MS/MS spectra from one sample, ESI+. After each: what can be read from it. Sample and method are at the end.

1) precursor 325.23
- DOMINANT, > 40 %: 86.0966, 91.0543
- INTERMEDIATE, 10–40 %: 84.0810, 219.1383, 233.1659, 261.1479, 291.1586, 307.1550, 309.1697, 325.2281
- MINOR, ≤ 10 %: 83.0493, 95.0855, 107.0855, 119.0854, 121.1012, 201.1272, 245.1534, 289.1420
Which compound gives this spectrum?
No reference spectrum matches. No confident formula. By mass alone: 121.1012 C9H13+, 119.0854 C9H11+, 107.0855 C8H11+, 95.0855 C7H11+, 91.0543 C7H7+, 86.0966 C5H12N+, 84.0810 C5H10N+. Possible markers: 91.0543 (benzyl or tropylium), 86.0966 (leucine or isoleucine immonium). It comes off at 6.8 min.

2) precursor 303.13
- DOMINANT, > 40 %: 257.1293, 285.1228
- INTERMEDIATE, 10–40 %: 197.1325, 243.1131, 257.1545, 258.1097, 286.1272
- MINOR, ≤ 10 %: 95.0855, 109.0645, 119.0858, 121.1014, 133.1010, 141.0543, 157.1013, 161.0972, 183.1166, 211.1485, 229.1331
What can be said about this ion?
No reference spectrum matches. No confident formula. By mass alone: 133.1010 C10H13+, 121.1014 C9H13+, 119.0858 C9H11+, 95.0855 C7H11+. It comes off at 6.0 min.

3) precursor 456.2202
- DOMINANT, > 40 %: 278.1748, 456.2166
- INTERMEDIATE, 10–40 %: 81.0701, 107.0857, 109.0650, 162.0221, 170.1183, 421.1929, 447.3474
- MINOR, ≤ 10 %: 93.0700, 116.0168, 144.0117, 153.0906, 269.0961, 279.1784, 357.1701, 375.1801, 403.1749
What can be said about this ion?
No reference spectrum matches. No confident formula. By mass alone: 170.1183 C9H16NO2+, 107.0857 C8H11+, 93.0700 C7H9+, 81.0701 C6H9+. It comes off at 6.2 min.

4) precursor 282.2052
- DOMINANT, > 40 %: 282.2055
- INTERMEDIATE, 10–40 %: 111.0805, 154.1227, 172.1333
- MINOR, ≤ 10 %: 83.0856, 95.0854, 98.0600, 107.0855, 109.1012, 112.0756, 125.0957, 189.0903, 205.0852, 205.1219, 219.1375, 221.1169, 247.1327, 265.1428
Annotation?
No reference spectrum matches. No confident formula. By mass alone: 109.1012 C8H13+, 107.0855 C8H11+, 95.0854 C7H11+, 83.0856 C6H11+. It comes off at 6.8 min.

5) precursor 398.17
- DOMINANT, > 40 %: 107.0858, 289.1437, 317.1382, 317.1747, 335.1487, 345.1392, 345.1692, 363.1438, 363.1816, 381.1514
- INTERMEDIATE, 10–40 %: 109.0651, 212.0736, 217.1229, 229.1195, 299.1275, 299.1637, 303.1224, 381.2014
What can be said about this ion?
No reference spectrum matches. No confident formula. By mass alone: 107.0858 C8H11+. It comes off at 6.0 min.

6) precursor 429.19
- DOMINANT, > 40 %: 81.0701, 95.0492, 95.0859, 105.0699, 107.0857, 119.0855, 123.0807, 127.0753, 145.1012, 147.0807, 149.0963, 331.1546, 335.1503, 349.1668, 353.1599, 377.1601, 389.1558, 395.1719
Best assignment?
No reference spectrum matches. No confident formula. By mass alone: 145.1012 C11H13+, 119.0855 C9H11+, 107.0857 C8H11+, 105.0699 C8H9+, 95.0859 C7H11+, 81.0701 C6H9+. It comes off at 6.1 min.

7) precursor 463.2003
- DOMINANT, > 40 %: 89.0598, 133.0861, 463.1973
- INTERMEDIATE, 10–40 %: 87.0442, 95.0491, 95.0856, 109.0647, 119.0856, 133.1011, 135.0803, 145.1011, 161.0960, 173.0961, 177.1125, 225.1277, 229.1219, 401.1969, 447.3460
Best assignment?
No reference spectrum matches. No confident formula. By mass alone: 145.1011 C11H13+, 133.1011 C10H13+, 119.0856 C9H11+, 95.0856 C7H11+, 89.0598 C4H9O2+, 87.0442 C4H7O2+. Possible markers: 89.0598 (polyethylene glycol unit). It comes off at 6.1 min.

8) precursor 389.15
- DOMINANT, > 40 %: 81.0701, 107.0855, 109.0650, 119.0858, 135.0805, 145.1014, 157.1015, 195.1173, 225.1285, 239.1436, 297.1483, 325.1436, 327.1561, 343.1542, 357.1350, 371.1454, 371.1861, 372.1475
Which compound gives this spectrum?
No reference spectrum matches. No confident formula. By mass alone: 157.1015 C12H13+, 145.1014 C11H13+, 119.0858 C9H11+, 107.0855 C8H11+, 81.0701 C6H9+. It comes off at 6.1 min.

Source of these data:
Source given for the study: environmental samples
Mass spectrometer: Q Exactive
Study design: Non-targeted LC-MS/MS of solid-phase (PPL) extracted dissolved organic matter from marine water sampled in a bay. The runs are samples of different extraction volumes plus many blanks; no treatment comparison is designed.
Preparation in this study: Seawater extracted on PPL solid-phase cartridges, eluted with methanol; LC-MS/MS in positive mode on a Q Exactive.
Extract: PPL solid-phase extraction
Material: seawater dissolved organic matter
Method: positive mode
Project: Marine DOM Hawaii K-Bay Survey
